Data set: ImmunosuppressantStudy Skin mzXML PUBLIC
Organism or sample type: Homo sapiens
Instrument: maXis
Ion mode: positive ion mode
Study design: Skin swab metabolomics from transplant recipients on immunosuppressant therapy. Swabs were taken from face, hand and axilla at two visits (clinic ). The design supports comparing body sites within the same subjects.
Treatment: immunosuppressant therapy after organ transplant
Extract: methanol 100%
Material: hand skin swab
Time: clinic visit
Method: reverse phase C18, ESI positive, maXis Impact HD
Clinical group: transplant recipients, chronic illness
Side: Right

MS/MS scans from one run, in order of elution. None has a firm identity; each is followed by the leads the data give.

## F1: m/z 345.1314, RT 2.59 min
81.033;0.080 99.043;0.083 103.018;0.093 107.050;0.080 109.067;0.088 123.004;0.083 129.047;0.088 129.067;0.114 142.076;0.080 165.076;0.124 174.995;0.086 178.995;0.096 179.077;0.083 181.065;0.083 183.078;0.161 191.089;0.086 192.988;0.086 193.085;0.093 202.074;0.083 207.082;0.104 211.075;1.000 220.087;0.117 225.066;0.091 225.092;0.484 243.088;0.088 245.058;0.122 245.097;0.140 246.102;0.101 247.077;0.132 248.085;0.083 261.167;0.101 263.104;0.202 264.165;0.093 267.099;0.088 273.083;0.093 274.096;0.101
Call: Likely formula C19H20O6 ([M+H]+, ion C19H21O6+). This scan alone may not settle the call.
Structure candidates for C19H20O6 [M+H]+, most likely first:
  11% carpinontriol B, O=C1CCc2ccc(O)c(c2)-c2cc(ccc2O)CC(O)C(O)C1O
  9% Carpinontriol A, O=C1CC(O)C(O)Cc2ccc(O)c(c2)-c2cc(ccc2O)CC1O
  4% O=C1CC(O)Cc2ccc(O)c(c2)-c2cc(ccc2O)CC(O)C1O
  76% none of these
Fragment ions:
  81.033 = C5H5O+
  107.050 = C7H7O+
  165.076 = C6H13O5+
  181.065 = C13H9O+
  193.085 = C11H13O3+
  207.082 = C15H11O+
  211.075 = C14H11O2+
  220.087 = C16H12O+•
  225.092 = C15H13O2+
  245.097 = C18H13O+

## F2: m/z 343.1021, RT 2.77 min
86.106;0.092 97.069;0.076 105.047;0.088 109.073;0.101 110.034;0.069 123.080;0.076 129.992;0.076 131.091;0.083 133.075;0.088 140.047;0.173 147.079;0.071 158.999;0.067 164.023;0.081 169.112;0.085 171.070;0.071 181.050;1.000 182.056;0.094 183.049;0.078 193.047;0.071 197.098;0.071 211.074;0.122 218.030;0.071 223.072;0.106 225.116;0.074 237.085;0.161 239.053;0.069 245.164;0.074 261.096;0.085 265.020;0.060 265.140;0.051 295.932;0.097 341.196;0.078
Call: Likely formula C15H18O9 ([M+H]+, ion C15H19O9+).
Fragment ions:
  123.080 = C8H11O+
  140.047 = C7H8O3+•
  181.050 = C9H9O4+
  183.049 = C5H11O7+
  211.074 = C14H11O2+
  261.096 = C11H17O7+ loss of C4H2O2

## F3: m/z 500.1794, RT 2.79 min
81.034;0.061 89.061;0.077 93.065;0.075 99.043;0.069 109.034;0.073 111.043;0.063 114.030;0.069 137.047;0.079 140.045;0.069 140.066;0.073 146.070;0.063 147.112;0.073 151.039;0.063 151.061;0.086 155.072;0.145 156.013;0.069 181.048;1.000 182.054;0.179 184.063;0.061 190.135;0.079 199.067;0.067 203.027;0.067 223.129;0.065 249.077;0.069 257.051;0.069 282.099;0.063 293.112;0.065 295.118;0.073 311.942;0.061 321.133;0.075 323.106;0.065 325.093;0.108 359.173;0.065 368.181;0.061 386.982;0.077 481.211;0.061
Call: By mass alone: 147.112 C6H15N2O2+, 140.045 C5H6N3O2+, 81.034 C5H5O+. No confident formula. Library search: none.

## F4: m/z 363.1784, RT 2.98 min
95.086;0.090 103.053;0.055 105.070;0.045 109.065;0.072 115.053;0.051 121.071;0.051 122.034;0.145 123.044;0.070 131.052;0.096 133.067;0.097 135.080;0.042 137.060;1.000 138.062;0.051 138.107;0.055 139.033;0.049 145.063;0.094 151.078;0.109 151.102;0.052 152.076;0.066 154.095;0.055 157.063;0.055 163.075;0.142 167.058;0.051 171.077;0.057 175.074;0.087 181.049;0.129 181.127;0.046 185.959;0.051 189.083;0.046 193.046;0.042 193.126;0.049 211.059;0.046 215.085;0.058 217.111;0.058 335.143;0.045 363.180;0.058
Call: Likely Secoisolariciresinol, COc1cc(CC(CO)C(CO)Cc2ccc(O)c(OC)c2)ccc1O or a close isomer (C20H26O6, [M+H]+).
Structure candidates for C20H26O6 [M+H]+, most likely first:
  29% Secoisolariciresinol, COc1cc(CC(CO)C(CO)Cc2ccc(O)c(OC)c2)ccc1O
  6% COc1cc(CC(CO)C(CO)Cc2ccc(O)c(CO)c2)ccc1O
  3% Ligraminol E, COc1cc(CC(CO)Oc2ccc(CCCO)cc2OC)ccc1O
  62% none of these
Fragment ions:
  95.086 = C7H11+
  103.053 = C8H7+
  105.070 = C8H9+
  109.065 = C7H9O+
  115.053 = C9H7+
  123.044 = C7H7O2+
  135.080 = C9H11O+
  137.060 = C8H9O2+
  163.075 = C10H11O2+
  181.049 = C9H9O4+
  215.085 = C17H11+
  363.180 = C20H27O6+ (precursor)

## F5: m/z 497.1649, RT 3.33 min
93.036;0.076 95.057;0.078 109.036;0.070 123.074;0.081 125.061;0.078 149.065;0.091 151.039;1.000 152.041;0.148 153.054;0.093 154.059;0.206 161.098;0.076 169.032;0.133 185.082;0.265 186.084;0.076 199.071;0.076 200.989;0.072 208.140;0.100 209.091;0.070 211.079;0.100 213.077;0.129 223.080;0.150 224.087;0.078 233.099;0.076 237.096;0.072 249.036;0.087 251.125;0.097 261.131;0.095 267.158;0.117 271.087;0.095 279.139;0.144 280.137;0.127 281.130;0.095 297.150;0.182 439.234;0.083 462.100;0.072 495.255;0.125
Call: Tentative composition C23H29O12+.
Structure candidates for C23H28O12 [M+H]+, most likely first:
  14% COc1cc(C(=O)OCC2OC(Oc3cc(OC)c(OC)c(OC)c3)C(O)C(O)C2O)ccc1O
  86% none of these
Fragment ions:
  125.061 = C7H9O2+
  151.039 = C8H7O3+
  153.054 = C8H9O3+
  185.082 = C9H13O4+
  213.077 = C10H13O5+
  223.080 = C8H15O7+
  237.096 = C9H17O7+
  267.158 = C15H23O4+
  279.139 = C19H19O2+
  297.150 = C19H21O3+

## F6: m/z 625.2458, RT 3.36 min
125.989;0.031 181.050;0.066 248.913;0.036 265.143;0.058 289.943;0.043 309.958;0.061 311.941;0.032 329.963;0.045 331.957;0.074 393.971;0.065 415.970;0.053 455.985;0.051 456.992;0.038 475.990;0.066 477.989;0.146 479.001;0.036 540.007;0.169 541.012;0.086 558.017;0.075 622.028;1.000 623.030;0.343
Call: Tentative composition C30H41O14+. This scan alone may not settle the call. Some main peaks are unassigned, so the spectrum may be mixed.

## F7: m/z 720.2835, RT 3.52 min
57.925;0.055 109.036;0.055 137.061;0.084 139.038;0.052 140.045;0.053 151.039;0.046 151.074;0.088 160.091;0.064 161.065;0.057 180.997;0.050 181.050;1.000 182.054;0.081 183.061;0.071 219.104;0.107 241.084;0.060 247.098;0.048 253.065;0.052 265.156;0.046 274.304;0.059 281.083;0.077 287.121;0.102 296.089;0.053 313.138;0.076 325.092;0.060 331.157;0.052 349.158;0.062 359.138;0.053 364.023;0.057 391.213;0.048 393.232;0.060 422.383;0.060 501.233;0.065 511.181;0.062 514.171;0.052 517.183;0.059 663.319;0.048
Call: Likely formula C35H42O15 ([M+NH4]+, ion C35H46NO15+). This scan alone may not settle the call.
Structure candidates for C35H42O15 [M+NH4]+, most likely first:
  11% COc1cc(CC2COC(c3ccc(OC4OC(COC(=O)c5cc(OC)c(O)c(OC)c5)C(O)C(O)C4O)c(OC)c3)C2CO)ccc1O
  6% COc1cc(C2c3cc(O)c(OC)cc3CC(CO)C2COC2OC(COC(=O)c3cc(OC)c(O)c(OC)c3)C(O)C(O)C2O)ccc1O
  83% none of these
Fragment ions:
  139.038 = C7H7O3+
  151.039 = C8H7O3+
  180.997 = C4H5O8+
  181.050 = C9H9O4+
  219.104 = C16H13N+•
  247.098 = C14H15O4+
  325.092 = C15H17O8+
  349.158 = C26H21O+
  391.213 = C22H31O6+
  501.233 = C24H37O11+
  511.181 = C24H31O12+
  514.171 = C26H28NO10+

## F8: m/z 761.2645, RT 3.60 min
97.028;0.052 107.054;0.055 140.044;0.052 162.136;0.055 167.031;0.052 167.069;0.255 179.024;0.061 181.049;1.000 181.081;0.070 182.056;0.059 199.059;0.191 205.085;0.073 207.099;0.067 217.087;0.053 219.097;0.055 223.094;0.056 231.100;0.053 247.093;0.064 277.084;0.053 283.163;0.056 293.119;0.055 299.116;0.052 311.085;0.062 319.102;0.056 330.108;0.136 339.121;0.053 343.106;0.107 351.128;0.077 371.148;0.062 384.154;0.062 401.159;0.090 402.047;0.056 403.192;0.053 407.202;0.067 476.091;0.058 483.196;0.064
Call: Likely formula C37H44O17 ([M+H]+, ion C37H45O17+). This scan alone may not settle the call.
Structure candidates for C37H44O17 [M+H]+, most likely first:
  18% COc1cc(C(=O)OCC2OC(Oc3c(OC)cc(C4OCC5C(c6cc(OC)c(O)c(OC)c6)OCC45)cc3OC)C(O)C(O)C2O)cc(OC)c1O (in silico)
  82% none of these
Fragment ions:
  97.028 = C5H5O2+
  167.069 = C9H11O3+
  181.049 = C9H9O4+
  217.087 = C13H13O3+
  277.084 = C18H13O3+
  293.119 = C19H17O3+
  319.102 = C13H19O9+
  339.121 = C20H19O5+
  351.128 = C14H23O10+
  371.148 = C21H23O6+
  401.159 = C22H25O7+
  403.192 = C26H27O4+
  407.202 = C29H27O2+

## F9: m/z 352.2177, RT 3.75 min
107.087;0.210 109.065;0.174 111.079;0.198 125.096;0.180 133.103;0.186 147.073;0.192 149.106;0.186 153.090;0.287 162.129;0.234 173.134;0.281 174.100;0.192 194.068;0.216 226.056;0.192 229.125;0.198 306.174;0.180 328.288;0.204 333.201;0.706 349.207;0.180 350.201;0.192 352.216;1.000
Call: By mass alone: 162.129 C11H16N+, 107.087 C8H11+. No confident formula. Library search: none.

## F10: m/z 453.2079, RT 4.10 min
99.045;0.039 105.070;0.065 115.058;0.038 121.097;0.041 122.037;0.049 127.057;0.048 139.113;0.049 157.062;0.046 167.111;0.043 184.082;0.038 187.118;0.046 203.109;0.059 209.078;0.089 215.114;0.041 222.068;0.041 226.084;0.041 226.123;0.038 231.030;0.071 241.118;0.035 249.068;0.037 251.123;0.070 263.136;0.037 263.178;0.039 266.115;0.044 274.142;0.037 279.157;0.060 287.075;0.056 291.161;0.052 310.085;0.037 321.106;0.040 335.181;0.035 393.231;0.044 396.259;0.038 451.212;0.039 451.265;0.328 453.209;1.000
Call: By mass alone: 139.113 C9H15O+, 121.097 C4H13N2O2+, 105.070 C8H9+, 99.045 C5H7O2+. No confident formula. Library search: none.

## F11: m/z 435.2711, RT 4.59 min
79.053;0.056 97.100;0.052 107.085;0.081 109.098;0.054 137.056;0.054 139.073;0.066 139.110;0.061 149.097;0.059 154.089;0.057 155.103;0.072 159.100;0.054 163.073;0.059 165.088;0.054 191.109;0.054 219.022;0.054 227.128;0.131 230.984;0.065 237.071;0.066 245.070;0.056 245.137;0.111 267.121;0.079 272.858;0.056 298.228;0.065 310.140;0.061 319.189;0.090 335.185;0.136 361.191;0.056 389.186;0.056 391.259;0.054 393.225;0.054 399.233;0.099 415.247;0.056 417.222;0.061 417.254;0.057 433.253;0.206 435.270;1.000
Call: Mass differences fit C3H6 to 393.225. By mass alone: 149.097 C10H13O+. No confident formula. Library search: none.

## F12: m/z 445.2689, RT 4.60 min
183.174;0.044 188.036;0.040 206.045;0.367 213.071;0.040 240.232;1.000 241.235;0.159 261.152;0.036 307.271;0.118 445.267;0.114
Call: Likely CCCCCCCCCCCC(=O)NCCC[N+](C)(C)CC(O)CS(=O)(=O)[O-] or a close isomer (C20H42N2O5S, [M+Na]+). Likely class: Fatty Acyls.
Structure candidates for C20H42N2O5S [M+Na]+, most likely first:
  74% CCCCCCCCCCCC(=O)NCCC[N+](C)(C)CC(O)CS(=O)(=O)[O-]
  26% none of these
Fragment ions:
  183.174 = C12H23O+
  188.036 = C5H11NNaO3S+
  240.232 = C15H30NO+
  307.271 = C17H36N2NaO+
  445.267 = C20H42N2NaO5S+ (precursor)

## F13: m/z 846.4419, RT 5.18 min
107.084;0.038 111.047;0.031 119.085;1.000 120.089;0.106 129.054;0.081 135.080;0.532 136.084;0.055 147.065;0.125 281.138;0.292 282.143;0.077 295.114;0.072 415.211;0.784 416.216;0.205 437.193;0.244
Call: Tentative composition C48H64NO12+. Another ion of the same compound would help confirm this.
Fragment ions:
  119.085 = C9H11+
  129.054 = C6H9O3+
  135.080 = C9H11O+
  147.065 = C6H11O4+
  281.138 = C15H21O5+
  415.211 = C24H31O6+
  437.193 = C33H25O+

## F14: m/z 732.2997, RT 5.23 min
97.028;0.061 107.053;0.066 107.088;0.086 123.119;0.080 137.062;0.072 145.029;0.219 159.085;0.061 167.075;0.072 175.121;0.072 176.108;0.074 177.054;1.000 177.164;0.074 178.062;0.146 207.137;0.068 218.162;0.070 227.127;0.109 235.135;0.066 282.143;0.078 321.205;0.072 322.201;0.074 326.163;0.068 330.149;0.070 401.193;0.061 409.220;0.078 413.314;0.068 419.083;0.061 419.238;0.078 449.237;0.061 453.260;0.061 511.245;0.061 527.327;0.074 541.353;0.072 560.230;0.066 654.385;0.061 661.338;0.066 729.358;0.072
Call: Tentative composition C40H46NO12+.
Structure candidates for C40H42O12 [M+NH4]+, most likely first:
  14% COc1cc(C=CC(=O)OCC(Cc2ccc(O)c(OC)c2)C(COC(=O)C=Cc2ccc(O)c(OC)c2)Cc2ccc(O)c(OC)c2)ccc1O
  86% none of these
Fragment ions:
  97.028 = C5H5O2+
  145.029 = C9H5O2+
  176.108 = C11H14NO+
  177.054 = C10H9O3+
  177.164 = C13H21+
  178.062 = C10H10O3+•
  207.137 = C13H19O2+
  227.127 = C12H19O4+
  321.205 = C19H29O4+
  322.201 = C18H28NO4+
  330.149 = C22H20NO2+
  401.193 = C23H29O6+
  409.220 = C22H33O7+
  419.238 = C31H31O+
  453.260 = C35H33+
  560.230 = C32H34NO8+

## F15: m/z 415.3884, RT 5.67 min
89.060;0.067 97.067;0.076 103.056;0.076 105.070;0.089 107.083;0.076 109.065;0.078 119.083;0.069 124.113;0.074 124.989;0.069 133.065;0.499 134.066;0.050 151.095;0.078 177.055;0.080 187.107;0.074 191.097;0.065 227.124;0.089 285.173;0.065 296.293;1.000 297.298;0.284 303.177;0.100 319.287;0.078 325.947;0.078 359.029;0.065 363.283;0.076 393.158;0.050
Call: Tentatively CCCCCCCCCCCCCCCC(=O)NCCC[N+](C)(C)CC(O)CO or a related isomer (C24H51N2O3, [M]+). Likely class: Fatty Acyls. This scan alone may not settle the call.
Structure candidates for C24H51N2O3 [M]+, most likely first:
  59% CCCCCCCCCCCCCCCC(=O)NCCC[N+](C)(C)CC(O)CO
  41% none of these
Fragment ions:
  105.070 = C8H9+
  109.065 = C7H9O+
  133.065 = C9H9O+
  296.293 = C19H38NO+

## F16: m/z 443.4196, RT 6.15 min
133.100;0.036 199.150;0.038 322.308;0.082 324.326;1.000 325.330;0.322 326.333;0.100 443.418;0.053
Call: Tentative composition C26H55N2O3+. Likely class: Fatty Acyls.
Structure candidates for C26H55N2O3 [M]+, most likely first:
  49% CCCCCCCCCCCCCCCCCC(=O)NCCC[N+](C)(C)CC(O)CO
  51% none of these
Fragment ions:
  324.326 = C21H42NO+
  443.418 = C26H55N2O3+ (precursor)
